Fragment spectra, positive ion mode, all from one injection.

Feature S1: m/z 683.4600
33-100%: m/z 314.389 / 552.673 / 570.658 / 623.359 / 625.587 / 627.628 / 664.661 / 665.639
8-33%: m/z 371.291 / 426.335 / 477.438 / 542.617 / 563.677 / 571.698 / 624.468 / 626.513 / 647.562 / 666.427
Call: Composition C40H63N2O7+; not identified further. Another ion of the same compound would help confirm this. Some main peaks are unassigned, so the spectrum may be mixed. Observed at 45.7 min.

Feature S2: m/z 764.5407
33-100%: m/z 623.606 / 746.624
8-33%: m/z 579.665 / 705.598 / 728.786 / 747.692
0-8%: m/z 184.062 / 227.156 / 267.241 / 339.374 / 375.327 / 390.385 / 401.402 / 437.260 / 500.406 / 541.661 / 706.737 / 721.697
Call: Tentative composition C40H79NO10P+. Some main peaks are unassigned, so the spectrum may be mixed. Observed at 45.1 min.

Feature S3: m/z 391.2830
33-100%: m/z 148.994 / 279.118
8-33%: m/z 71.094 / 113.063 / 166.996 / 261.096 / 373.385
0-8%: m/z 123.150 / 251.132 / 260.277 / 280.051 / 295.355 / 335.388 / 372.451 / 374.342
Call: Tentative composition C24H39O4+. Some main peaks are unassigned, so the spectrum may be mixed. Observed at 45.3 min.

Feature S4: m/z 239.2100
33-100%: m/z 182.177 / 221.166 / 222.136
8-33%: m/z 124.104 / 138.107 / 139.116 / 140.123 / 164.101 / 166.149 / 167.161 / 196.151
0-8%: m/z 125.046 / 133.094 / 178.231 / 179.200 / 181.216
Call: Composition C14H27N2O+; not identified further. A better scan would help confirm this. Some main peaks are unassigned, so the spectrum may be mixed. Observed at 46.5 min.

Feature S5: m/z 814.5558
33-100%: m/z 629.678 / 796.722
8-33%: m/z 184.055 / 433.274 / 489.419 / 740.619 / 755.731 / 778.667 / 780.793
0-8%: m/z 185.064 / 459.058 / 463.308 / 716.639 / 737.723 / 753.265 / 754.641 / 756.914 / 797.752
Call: Tentative composition C44H81NO10P+. Some main peaks are unassigned, so the spectrum may be mixed. Observed at 44.8 min.

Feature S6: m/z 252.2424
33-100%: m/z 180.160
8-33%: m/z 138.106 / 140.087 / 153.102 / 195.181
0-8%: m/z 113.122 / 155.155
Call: Composition C15H30N3+; not identified further. A better scan would help confirm this. Some main peaks are unassigned, so the spectrum may be mixed. Observed at 45.1 min.

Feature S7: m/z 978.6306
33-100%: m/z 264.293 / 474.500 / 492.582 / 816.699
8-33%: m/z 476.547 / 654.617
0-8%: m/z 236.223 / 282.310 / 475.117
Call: Composition C50H92NO17+; not identified further. A better scan would help confirm this. Some main peaks are unassigned, so the spectrum may be mixed. Observed at 45.0 min.

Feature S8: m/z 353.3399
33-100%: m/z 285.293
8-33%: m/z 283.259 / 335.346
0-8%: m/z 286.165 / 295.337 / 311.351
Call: Composition C23H45O2+; not identified further. A better scan would help confirm this. Some main peaks are unassigned, so the spectrum may be mixed. Observed at 45.8 min.

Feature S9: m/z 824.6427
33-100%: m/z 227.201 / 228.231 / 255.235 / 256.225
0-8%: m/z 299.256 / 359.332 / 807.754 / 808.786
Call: Tentative composition C44H90NO12+. A better scan would help confirm this. Confidence 0.74. Observed at 46.5 min.
Peak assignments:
  256.225: C15H30NO2+
  228.231: C14H30NO+
  227.201: C14H27O2+

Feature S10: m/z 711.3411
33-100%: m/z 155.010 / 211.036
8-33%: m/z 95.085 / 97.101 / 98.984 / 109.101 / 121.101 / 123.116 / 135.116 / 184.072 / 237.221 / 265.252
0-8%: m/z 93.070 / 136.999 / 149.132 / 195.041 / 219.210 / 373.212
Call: Fragments with one fitting formula: 149.132 C11H17+, 135.116 C10H15+, 123.116 C9H15+, 121.101 C9H13+, 109.101 C8H13+, 97.101 C7H13+, 95.085 C7H11+, 93.070 C7H9+. Observed at 46.2 min.

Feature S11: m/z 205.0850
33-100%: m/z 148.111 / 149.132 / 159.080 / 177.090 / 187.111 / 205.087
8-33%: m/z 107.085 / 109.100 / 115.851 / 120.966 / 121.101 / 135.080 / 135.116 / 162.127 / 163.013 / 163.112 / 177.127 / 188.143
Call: Tentative composition C12H13O3+. Observed at 46.2 min.

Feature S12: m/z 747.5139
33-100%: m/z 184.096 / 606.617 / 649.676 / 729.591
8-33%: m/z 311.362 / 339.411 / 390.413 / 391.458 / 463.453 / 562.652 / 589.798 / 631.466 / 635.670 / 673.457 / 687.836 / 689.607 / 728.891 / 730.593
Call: Tentative composition C40H76O10P+. Another ion of the same compound would help confirm this. Some main peaks are unassigned, so the spectrum may be mixed. Observed at 44.7 min.

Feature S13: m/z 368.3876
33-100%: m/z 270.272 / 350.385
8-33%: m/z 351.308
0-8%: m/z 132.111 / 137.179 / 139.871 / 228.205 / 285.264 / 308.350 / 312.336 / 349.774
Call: Tentative composition C24H50NO+. A better scan would help confirm this. Some main peaks are unassigned, so the spectrum may be mixed. Observed at 46.0 min.

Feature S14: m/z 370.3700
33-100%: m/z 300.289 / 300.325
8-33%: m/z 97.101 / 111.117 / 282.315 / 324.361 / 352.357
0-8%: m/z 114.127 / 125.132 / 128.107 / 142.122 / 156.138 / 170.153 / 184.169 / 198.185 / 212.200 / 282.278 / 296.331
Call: Fragments with one fitting formula: 114.127 C7H16N+, 111.117 C8H15+, 97.101 C7H13+. Observed at 45.0 min.

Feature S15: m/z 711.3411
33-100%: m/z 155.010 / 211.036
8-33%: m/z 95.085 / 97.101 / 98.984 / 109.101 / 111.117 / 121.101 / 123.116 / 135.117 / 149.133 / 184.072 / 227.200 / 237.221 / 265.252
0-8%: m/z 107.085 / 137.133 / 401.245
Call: Fragments with one fitting formula: 149.133 C11H17+, 137.133 C10H17+, 135.117 C10H15+, 123.116 C9H15+, 121.101 C9H13+, 111.117 C8H15+, 109.101 C8H13+, 107.085 C8H11+, 97.101 C7H13+, 95.085 C7H11+. Observed at 44.7 min.

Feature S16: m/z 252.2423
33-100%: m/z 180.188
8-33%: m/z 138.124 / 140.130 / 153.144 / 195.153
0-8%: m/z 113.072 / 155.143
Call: C15H30N3+; most likely C15H29N3 as [M+H]+. No structure assigned. A better scan would help confirm this. Confidence 0.91. Observed at 46.2 min.

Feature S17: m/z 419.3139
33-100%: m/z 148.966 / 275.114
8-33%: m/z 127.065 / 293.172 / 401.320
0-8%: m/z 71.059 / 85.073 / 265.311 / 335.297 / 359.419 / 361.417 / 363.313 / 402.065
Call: Composition C26H43O4+; not identified further. A better scan would help confirm this. Some main peaks are unassigned, so the spectrum may be mixed. Observed at 44.6 min.

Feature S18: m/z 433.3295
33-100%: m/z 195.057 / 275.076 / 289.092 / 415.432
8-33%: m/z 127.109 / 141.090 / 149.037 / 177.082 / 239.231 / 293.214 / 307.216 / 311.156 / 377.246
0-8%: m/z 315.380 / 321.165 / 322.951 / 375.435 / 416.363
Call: Tentative composition C27H45O4+. A better scan would help confirm this. Some main peaks are unassigned, so the spectrum may be mixed. Observed at 45.6 min.

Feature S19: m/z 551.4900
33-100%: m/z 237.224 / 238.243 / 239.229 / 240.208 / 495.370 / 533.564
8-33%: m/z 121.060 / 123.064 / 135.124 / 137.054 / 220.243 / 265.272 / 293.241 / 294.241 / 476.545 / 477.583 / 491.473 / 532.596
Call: Losses from the precursor: C2H4O2 to 491.473. Observed at 45.7 min.

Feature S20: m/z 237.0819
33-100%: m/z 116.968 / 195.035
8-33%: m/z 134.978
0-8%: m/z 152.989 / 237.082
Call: Probably not a sample metabolite as such: calcium adduct ion, CaC8H21O3S+. Confidence 0.93. Observed at 46.2 min.

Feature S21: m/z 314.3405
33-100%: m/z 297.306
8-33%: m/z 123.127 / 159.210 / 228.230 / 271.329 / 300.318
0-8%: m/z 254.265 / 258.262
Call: Tentative composition C20H44NO+. Some main peaks are unassigned, so the spectrum may be mixed. Observed at 45.6 min.

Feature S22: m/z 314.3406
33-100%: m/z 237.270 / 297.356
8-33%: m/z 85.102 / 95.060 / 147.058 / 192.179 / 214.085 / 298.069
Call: Tentative composition C20H44NO+. A better scan would help confirm this. Observed at 44.6 min.

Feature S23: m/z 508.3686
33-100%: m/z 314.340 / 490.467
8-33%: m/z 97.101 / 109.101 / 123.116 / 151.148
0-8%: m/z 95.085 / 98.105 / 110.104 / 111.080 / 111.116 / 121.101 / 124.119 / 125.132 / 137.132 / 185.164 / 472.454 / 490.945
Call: Fragments with one fitting formula: 151.148 C11H19+, 137.132 C10H17+, 123.116 C9H15+, 111.116 C8H15+, 109.101 C8H13+, 97.101 C7H13+, 95.085 C7H11+. Observed at 44.6 min.

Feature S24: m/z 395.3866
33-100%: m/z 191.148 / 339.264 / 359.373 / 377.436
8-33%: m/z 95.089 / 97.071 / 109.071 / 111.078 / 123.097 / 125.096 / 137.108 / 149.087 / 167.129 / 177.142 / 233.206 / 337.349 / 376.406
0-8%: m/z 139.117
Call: Composition C26H51O2+; not identified further. A better scan would help confirm this. Some main peaks are unassigned, so the spectrum may be mixed. Observed at 45.5 min.

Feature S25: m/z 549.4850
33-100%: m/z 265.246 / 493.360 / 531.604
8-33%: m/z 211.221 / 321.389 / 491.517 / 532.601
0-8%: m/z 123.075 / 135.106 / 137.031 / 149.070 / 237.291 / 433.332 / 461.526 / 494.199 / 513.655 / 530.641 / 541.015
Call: Composition C35H65O4+; not identified further. A better scan would help confirm this. Some main peaks are unassigned, so the spectrum may be mixed. Observed at 45.0 min.

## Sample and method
Organism or sample type: Homo sapiens
Instrument: LTQ Orbitrap Velos
Treatment: mock infection
Time: 36 h
Method: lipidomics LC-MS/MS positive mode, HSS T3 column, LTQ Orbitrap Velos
Material: primary human airway epithelial cells
Data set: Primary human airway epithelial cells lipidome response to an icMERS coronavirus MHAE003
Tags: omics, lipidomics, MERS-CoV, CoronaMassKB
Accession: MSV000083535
